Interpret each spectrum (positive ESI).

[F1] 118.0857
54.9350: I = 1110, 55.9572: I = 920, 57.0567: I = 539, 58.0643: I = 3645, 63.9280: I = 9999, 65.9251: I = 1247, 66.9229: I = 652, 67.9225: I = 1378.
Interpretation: Composition C5H12NO2+; not identified further. Some main peaks are unassigned, so the spectrum may be mixed. Retention time: 18 s.

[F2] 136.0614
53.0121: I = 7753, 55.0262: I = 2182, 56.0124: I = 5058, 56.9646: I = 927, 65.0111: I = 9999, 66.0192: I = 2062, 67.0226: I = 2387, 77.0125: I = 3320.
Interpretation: Composition C5H6N5+; not identified further. A better scan would help confirm this. Some main peaks are unassigned, so the spectrum may be mixed. Retention time: 21 s.

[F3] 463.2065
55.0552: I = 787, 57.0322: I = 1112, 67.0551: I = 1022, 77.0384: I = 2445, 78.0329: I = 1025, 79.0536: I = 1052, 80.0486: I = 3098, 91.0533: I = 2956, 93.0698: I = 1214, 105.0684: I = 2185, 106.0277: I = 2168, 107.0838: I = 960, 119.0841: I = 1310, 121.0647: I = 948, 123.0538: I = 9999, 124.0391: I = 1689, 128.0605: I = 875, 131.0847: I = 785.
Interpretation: Low-mass fragments fit 93.0698 C7H9+, 67.0551 C5H7+, 57.0322 C3H5O+, 55.0552 C4H7+. Tentative formulas, best first: C23H31N2O8+ 0.09. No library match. Retention time: 22 s.

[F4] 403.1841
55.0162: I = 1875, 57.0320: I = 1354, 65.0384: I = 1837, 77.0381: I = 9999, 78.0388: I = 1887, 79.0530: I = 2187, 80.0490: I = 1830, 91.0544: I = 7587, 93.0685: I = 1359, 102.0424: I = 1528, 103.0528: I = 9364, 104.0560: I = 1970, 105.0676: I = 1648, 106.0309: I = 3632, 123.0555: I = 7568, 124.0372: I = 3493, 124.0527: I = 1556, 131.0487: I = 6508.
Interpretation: Low-mass fragments fit 91.0544 C7H7+, 57.0320 C3H5O+, 55.0162 C3H3O+. Possible markers: 91.0544 (benzyl or tropylium). No formula scored well. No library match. Retention time: 22 s.

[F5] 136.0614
51.0077: I = 901, 51.0199: I = 805, 53.0140: I = 3405 "C2HN2+ (loss of C3H5N3)", 53.0388: I = 1593, 55.0293: I = 1797 "C2H3N2+ (loss of C3H3N3)", 55.9337: I = 4189, 57.9350: I = 461, 65.0133: I = 9999 "C3HN2+ (loss of C2H5N3)", 65.0411: I = 912, 66.0233: I = 1686, 77.0104: I = 2184, 92.0479: I = 419.
Interpretation: Composition C5H6N5+; not identified further. A better scan would help confirm this. Confidence 0.98. Retention time: 23 s.

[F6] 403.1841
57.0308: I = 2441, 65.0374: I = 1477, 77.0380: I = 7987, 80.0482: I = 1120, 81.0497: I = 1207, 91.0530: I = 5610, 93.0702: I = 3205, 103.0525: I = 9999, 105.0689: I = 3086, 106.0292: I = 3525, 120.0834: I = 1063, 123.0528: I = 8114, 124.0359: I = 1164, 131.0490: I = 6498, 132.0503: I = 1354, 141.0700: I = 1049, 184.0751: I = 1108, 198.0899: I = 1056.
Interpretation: Low-mass fragments fit 141.0700 C11H9+, 93.0702 C7H9+. No formula scored well. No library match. Retention time: 23 s.

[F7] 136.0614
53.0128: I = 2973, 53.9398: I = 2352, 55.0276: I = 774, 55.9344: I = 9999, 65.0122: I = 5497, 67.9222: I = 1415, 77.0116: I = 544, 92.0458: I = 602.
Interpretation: Composition C5H6N5+; not identified further. A better scan would help confirm this. Some main peaks are unassigned, so the spectrum may be mixed. Retention time: 25 s.

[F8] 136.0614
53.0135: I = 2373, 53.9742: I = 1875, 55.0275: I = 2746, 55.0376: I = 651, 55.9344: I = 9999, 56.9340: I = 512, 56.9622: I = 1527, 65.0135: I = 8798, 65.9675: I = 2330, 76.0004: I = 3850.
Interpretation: Composition C5H6N5+; not identified further. A better scan would help confirm this. Some main peaks are unassigned, so the spectrum may be mixed. Retention time: 27 s.

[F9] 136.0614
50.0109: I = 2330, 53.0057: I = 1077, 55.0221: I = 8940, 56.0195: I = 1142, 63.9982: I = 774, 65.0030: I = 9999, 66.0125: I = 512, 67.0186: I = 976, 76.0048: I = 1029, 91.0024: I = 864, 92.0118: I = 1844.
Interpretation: Ion formula probably C5H6N5+. A better scan would help confirm this. Some main peaks are unassigned, so the spectrum may be mixed. Retention time: 29 s.

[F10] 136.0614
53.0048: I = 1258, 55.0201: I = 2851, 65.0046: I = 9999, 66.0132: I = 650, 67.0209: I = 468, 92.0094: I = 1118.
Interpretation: Ion formula probably C5H6N5+. A better scan would help confirm this. Some main peaks are unassigned, so the spectrum may be mixed. Retention time: 29 s.

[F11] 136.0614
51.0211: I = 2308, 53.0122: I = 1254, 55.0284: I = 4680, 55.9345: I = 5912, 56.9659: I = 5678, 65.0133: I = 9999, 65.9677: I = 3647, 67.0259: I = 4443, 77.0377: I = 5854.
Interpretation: Composition C5H6N5+; not identified further. Some main peaks are unassigned, so the spectrum may be mixed. Retention time: 31 s.

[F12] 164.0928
51.0099: I = 1137, 51.9377: I = 746, 52.0182: I = 1556 "C3H2N+ (loss of C4H8N4)", 53.0139: I = 3745 "C2HN2+ (loss of C5H9N3)", 53.0240: I = 3271, 54.0200: I = 4638, 55.0251: I = 1446, 63.0191: I = 1672, 65.0123: I = 4931 "C3HN2+ (loss of C4H9N3)", 65.9004: I = 926, 66.0206: I = 9999, 67.0276: I = 3393 "C3H3N2+ (loss of C4H7N3)", 68.0363: I = 2199, 68.0534: I = 2036, 79.0289: I = 3374 "C4H3N2+ (loss of C3H7N3)", 93.0324: I = 1726, 94.0371: I = 2890, 121.0507: I = 1539 "C5H5N4+ (loss of C2H5N)".
Interpretation: [M+H]+ of C7H9N5, probably 6-dimethylaminopurine, CN(C)c1ncnc2nc[nH]c12. Confidence 0.86. Retention time: 31 s.
Ranked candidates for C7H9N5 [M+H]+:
86% 6-dimethylaminopurine, CN(C)c1ncnc2nc[nH]c12
14% not listed

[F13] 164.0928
50.0124: I = 2203, 52.0185: I = 1187 "C3H2N+ (loss of C4H8N4)", 53.0125: I = 6445 "C2HN2+ (loss of C5H9N3)", 53.0240: I = 2988, 54.0190: I = 1178, 54.0322: I = 728 "C3H4N+ (loss of C4H6N4)", 64.0162: I = 998, 65.0134: I = 5537 "C3HN2+ (loss of C4H9N3)", 65.0398: I = 1288, 66.0206: I = 9999, 66.0364: I = 1459, 67.0285: I = 5761 "C3H3N2+ (loss of C4H7N3)", 68.0320: I = 998, 70.9386: I = 686, 79.0278: I = 3877 "C4H3N2+ (loss of C3H7N3)", 92.0234: I = 797 "C4H2N3+ (loss of C3H8N2)", 93.0278: I = 2422, 107.0513: I = 1153.
Interpretation: [M+H]+ of C7H9N5, probably 6-dimethylaminopurine, CN(C)c1ncnc2nc[nH]c12. Confidence 0.85. Retention time: 32 s.
Ranked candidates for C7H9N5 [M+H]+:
85% 6-dimethylaminopurine, CN(C)c1ncnc2nc[nH]c12
15% not listed

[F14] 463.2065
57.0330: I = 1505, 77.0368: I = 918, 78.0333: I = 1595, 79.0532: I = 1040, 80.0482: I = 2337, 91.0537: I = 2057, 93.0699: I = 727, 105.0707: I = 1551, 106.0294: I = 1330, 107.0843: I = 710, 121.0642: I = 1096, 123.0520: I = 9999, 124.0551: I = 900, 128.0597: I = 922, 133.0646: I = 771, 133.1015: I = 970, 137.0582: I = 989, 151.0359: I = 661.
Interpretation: Low-mass fragments fit 133.1015 C10H13+, 93.0699 C7H9+, 57.0330 C3H5O+. Tentative formulas, best first: C23H31N2O8+ 0.08. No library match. Retention time: 32 s.

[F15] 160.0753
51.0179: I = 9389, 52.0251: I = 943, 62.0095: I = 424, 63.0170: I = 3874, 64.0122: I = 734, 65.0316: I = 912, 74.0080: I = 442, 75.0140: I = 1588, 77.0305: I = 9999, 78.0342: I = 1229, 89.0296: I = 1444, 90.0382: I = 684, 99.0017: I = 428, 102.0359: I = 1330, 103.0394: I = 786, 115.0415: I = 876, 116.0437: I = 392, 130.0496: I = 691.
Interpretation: Ion formula probably C10H10NO+. Some main peaks are unassigned, so the spectrum may be mixed. Retention time: 33 s.

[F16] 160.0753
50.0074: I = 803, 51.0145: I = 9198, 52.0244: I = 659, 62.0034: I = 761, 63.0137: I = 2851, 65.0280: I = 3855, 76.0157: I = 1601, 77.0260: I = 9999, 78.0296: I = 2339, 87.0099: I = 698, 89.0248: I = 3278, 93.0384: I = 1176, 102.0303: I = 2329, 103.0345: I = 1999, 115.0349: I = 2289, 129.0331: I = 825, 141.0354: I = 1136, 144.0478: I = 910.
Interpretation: Composition C10H10NO+; not identified further. A better scan would help confirm this. Some main peaks are unassigned, so the spectrum may be mixed. Retention time: 33 s.

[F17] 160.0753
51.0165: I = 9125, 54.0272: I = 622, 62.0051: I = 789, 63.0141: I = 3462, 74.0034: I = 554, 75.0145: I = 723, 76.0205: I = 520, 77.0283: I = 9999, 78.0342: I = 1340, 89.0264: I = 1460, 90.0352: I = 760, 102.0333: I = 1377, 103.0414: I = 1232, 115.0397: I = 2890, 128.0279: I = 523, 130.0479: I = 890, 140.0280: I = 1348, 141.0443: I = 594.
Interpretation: Ion formula probably C10H10NO+. Some main peaks are unassigned, so the spectrum may be mixed. Retention time: 34 s.

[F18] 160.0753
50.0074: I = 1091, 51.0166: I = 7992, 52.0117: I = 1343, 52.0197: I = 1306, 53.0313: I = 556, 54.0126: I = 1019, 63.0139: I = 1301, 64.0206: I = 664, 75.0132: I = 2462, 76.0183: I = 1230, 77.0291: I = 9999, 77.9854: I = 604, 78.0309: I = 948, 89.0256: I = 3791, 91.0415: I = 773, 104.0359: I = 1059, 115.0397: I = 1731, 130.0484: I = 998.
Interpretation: Ion formula probably C10H10NO+. Some main peaks are unassigned, so the spectrum may be mixed. Retention time: 35 s.

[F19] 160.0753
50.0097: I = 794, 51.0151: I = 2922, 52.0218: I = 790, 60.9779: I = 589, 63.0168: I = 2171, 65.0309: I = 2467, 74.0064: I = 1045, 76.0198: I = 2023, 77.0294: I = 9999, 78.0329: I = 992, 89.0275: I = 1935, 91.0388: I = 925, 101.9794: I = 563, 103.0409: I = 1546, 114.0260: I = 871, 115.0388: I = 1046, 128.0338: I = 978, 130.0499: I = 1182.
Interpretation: Ion formula probably C10H10NO+. Some main peaks are unassigned, so the spectrum may be mixed. Retention time: 35 s.

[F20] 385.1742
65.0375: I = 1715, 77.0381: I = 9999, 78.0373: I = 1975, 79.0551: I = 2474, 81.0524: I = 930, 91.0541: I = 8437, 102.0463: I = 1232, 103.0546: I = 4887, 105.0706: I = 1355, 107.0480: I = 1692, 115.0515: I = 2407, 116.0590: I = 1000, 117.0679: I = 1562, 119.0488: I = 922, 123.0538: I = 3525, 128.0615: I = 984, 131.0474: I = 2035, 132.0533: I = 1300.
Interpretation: Tentative formulas, best first: C21H25N2O5+ 0.60. Top candidate: [M+H]+ of C21H24N2O5. If C21H25N2O5+: main product ions: 131.0474 C9H7O+, 123.0538 C6H7N2O+, 119.0488 C8H7O+, 117.0679 C9H9+, 107.0480 C7H7O+, 105.0706 C8H9+, 103.0546 C8H7+, 91.0541 C7H7+, 79.0551 C6H7+, 77.0381 C6H5+, 65.0375 C5H5+. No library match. Retention time: 37 s.

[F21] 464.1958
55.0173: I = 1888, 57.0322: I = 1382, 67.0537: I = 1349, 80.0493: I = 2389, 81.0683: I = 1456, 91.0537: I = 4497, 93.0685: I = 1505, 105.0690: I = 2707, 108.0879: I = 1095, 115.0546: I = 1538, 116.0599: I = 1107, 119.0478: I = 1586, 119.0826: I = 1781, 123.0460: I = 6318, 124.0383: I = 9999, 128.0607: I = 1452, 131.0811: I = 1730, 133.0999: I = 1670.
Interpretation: Low-mass fragments fit 115.0546 C9H7+, 80.0493 C5H6N+, 57.0322 C3H5O+, 55.0173 C3H3O+. No formula scored well. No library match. Retention time: 39 s.

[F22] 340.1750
65.0384: I = 3369 "C5H5+", 67.0541: I = 4060 "C5H7+", 79.0531: I = 7148 "C6H7+", 91.0528: I = 8505 "C7H7+", 103.0559: I = 4091, 105.0684: I = 9862 "C8H9+", 106.0630: I = 4043, 110.0596: I = 3300 "C6H8NO+", 116.0605: I = 3164, 117.0700: I = 4504 "C9H9+", 122.0616: I = 5449, 129.0691: I = 8959 "C10H9+", 130.0704: I = 4541, 136.0740: I = 9999 "C8H10NO+", 145.0999: I = 4108 "C11H13+ (loss of C6H13NO6)", 147.0799: I = 4084 "C10H11O+ (loss of C7H15NO5)", 158.0668: I = 3305, 159.0709: I = 4309.
Interpretation: Ion formula probably C17H26NO6+. Another ion of the same compound would help confirm this. Confidence 0.76. Retention time: 39 s.

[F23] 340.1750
67.0545: I = 3305 "C5H7+", 77.0373: I = 6454 "C6H5+", 79.0535: I = 3383 "C6H7+", 91.0532: I = 9999 "C7H7+", 96.9558: I = 3103, 103.0510: I = 3125, 105.0688: I = 7475 "C8H9+", 106.0632: I = 3344 "C7H8N+", 115.0521: I = 4592, 117.0645: I = 3347, 120.0808: I = 4606 "C8H10N+", 128.0613: I = 5253, 129.0695: I = 3691 "C10H9+", 130.0725: I = 5258, 132.0819: I = 5175 "C9H10N+", 158.0689: I = 5703, 159.0669: I = 4292, 171.0767: I = 3908.
Interpretation: Ion formula probably C17H26NO6+. Another ion of the same compound would help confirm this. Confidence 0.77. Retention time: 40 s.

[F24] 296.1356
66.0212: I = 1349, 67.0297: I = 1588 "C3H3N2+", 69.0329: I = 1072 "C4H5O+", 71.0134: I = 2082 "C3H3O2+", 71.0610: I = 1175 "C3H7N2+", 92.0213: I = 740, 93.0311: I = 3579, 94.0401: I = 2012 "C4H4N3+", 96.0568: I = 1180, 106.0261: I = 660, 108.0461: I = 1410, 119.0371: I = 1516, 120.0421: I = 9999, 121.0497: I = 4567, 122.0579: I = 3342, 123.0687: I = 1113, 149.0672: I = 1423, 164.0912: I = 2113.
Interpretation: [M+H]+ of C12H17N5O4, probably N6,N6-Dimethyladenosine, CN(C)c1ncnc2c1ncn2C1OC(CO)C(O)C1O. Confidence 0.76. Retention time: 41 s.
Ranked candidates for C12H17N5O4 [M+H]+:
76% N6,N6-Dimethyladenosine, CN(C)c1ncnc2c1ncn2C1OC(CO)C(O)C1O
24% not listed

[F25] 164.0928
50.0733: I = 301, 51.0076: I = 1611, 52.0176: I = 1119 "C3H2N+ (loss of C4H8N4)", 53.0129: I = 2885 "C2HN2+ (loss of C5H9N3)", 53.0249: I = 3628, 54.0223: I = 2602, 54.0314: I = 2043, 55.0274: I = 469, 65.0130: I = 4287 "C3HN2+ (loss of C4H9N3)", 66.0216: I = 9999, 67.0280: I = 6806 "C3H3N2+ (loss of C4H7N3)", 77.0122: I = 1393 "C4HN2+ (loss of C3H9N3)", 79.0318: I = 1821, 92.0248: I = 1350 "C4H2N3+ (loss of C3H8N2)", 93.0294: I = 1168, 94.0357: I = 1903, 137.0333: I = 320.
Interpretation: [M+H]+ of C7H9N5, probably 6-dimethylaminopurine, CN(C)c1ncnc2nc[nH]c12. Confidence 0.87. Retention time: 41 s.
Ranked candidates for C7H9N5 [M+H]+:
87% 6-dimethylaminopurine, CN(C)c1ncnc2nc[nH]c12
13% not listed

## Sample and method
Organism: Antarctic bacteria
Mass spectrometer: Agilent QTOF
Study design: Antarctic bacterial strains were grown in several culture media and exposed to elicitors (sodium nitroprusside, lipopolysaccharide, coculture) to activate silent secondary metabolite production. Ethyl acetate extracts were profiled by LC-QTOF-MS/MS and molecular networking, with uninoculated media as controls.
Sample metadata: medium: ISP2
Study: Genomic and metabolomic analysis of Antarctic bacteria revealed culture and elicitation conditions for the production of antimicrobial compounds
